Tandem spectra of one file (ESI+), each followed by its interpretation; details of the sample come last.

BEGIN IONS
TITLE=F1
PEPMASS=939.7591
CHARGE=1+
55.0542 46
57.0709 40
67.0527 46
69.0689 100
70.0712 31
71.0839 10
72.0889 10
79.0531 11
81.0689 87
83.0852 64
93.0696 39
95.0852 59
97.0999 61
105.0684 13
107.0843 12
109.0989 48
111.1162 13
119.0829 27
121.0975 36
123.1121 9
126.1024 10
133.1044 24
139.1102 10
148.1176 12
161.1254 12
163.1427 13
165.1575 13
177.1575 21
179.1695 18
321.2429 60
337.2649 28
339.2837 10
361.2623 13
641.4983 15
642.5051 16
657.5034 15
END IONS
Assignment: Ion C57H104NaO8+, likely [M+Na]+ of C57H104O8; structure open. Confidence 0.79. Observed at 204 s.
Peak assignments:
  55.0542: C4H7+
  57.0709: C4H9+
  69.0689: C5H9+
  71.0839: C5H11+
  81.0689: C6H9+
  83.0852: C6H11+
  93.0696: C7H9+
  95.0852: C7H11+
  97.0999: C7H13+
  111.1162: C8H15+
  321.2429: C20H33O3+
  339.2837: C19H40NaO3+

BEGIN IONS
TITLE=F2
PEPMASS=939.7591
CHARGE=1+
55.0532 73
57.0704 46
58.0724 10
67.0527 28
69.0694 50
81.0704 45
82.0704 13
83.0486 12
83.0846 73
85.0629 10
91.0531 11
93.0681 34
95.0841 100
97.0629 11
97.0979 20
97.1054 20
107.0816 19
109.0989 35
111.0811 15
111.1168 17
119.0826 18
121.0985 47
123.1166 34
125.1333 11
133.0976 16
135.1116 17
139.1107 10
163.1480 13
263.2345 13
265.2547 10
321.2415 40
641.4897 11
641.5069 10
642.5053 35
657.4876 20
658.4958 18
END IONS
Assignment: Ion C57H104NaO8+, likely [M+Na]+ of C57H104O8; structure open. Confidence 0.79. Observed at 205 s.
Peak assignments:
  55.0532: C4H7+
  57.0704: C4H9+
  69.0694: C5H9+
  81.0704: C6H9+
  83.0486: C5H7O+
  83.0846: C6H11+
  85.0629: C5H9O+
  111.0811: C7H11O+
  111.1168: C8H15+
  123.1166: C9H15+
  125.1333: C9H17+
  139.1107: C9H15O+
  163.1480: C12H19+
  641.4897: C35H70NaO8+

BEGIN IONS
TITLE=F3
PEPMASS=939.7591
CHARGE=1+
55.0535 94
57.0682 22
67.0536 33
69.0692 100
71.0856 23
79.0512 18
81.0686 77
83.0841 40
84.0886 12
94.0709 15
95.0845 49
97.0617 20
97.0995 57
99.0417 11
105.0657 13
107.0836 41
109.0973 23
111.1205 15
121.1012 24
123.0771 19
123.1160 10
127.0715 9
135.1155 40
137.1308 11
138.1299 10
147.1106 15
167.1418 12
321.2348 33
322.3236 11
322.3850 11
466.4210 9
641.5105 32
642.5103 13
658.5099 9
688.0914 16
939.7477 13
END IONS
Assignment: Ion C57H104NaO8+, likely [M+Na]+ of C57H104O8; structure open. This scan alone may not settle the call. Confidence 0.76. Observed at 205 s.
Peak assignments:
  55.0535: C4H7+
  57.0682: C4H9+
  67.0536: C5H7+
  69.0692: C5H9+
  71.0856: C5H11+
  83.0841: C6H11+
  95.0845: C7H11+
  97.0617: C4H10NaO+
  97.0995: C7H13+
  99.0417: C3H8NaO2+
  121.1012: C9H13+
  123.0771: C6H12NaO+
  123.1160: C9H15+
  127.0715: C5H12NaO2+

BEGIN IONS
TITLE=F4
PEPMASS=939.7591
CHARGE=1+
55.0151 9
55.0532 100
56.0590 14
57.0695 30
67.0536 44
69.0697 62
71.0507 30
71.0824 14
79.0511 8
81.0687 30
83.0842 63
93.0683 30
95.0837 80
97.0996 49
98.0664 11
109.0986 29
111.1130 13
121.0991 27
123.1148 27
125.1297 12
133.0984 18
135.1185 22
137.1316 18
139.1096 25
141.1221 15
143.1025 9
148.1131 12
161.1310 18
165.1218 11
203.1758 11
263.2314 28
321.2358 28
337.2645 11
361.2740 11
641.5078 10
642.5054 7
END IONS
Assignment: Ion C57H104NaO8+, likely [M+Na]+ of C57H104O8; structure open. Confidence 0.78. Observed at 205 s.
Peak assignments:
  55.0151: CH4NaO+
  55.0532: C4H7+
  57.0695: C4H9+
  67.0536: C5H7+
  69.0697: C5H9+
  83.0842: C6H11+
  97.0996: C7H13+
  137.1316: C10H17+
  139.1096: C7H16NaO+
  263.2314: C16H32NaO+
  321.2358: C18H34NaO3+
  361.2740: C23H37O3+

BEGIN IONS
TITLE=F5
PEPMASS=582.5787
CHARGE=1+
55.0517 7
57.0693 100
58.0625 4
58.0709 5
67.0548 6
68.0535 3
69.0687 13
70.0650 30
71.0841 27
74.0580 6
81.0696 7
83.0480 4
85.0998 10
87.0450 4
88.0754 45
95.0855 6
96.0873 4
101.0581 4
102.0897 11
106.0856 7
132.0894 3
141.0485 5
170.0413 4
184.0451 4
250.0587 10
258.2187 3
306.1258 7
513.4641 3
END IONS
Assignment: Candidate ion formulas, none certain: C37H76NO3+ (76% of fragment height). Top candidate: [M+H]+ of C37H75NO3. If C37H76NO3+: peaks explained: 106.0856 C4H12NO2+, 102.0897 C5H12NO+, 95.0855 C7H11+, 88.0754 C4H10NO+, 87.0450 C4H7O2+, 85.0998 C6H13+, 83.0480 C5H7O+, 81.0696 C6H9+, 71.0841 C5H11+, 70.0650 C4H8N+, 69.0687 C5H9+, 67.0548 C5H7+, 57.0693 C4H9+. Observed at 209 s.

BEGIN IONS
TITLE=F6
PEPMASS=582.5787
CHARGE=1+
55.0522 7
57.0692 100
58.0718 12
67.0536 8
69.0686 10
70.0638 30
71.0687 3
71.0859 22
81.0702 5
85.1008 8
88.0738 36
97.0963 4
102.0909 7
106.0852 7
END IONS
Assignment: Candidate ion formulas, none certain: C37H76NO3+ (77% of fragment height). Top candidate: [M+H]+ of C37H75NO3. If C37H76NO3+: fragment formulas: 106.0852 C4H12NO2+, 102.0909 C5H12NO+, 88.0738 C4H10NO+, 85.1008 C6H13+, 81.0702 C6H9+, 71.0859 C5H11+, 70.0638 C4H8N+, 69.0686 C5H9+, 67.0536 C5H7+, 57.0692 C4H9+. Observed at 211 s.

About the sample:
Source: Antarctic bacteria
Mass spectrometer: Agilent QTOF
Medium: CGA
Treatment: lipopolysaccharide (LPS)
Project: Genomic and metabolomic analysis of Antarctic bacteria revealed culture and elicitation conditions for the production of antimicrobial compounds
